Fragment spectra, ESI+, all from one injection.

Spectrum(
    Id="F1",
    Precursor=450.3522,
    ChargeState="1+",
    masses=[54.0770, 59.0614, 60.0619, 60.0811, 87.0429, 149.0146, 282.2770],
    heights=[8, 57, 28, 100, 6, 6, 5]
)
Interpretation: Unknown. Retention 3.5 min.

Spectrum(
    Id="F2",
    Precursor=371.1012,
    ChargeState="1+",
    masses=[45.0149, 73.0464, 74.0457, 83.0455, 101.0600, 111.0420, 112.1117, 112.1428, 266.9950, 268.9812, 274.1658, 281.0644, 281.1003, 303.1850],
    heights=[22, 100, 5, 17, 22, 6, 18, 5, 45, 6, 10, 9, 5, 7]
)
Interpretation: Not annotated. Retention 3.3 min.

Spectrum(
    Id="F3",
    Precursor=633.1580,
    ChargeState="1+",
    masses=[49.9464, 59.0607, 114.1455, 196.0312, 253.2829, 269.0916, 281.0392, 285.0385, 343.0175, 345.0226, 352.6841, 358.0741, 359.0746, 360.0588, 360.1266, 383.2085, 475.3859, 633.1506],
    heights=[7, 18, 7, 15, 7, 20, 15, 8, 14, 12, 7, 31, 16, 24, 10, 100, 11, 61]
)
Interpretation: Candidate ion formulas, none certain: C28H29N2O15+ (72% of fragment height). Retention 3.4 min.

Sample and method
Preparation in this study: Urine frozen at -80 C; analysed by Q-TOF LC-MS/MS in positive mode; pooled group samples injected at two volumes.
Method: Q-TOF LC-MS/MS positive mode
Run type: pooled QC
Title: Metabolomics Workbench ST000329 - GNPS - Minimal change disease and focal segmental sclerosis in urine
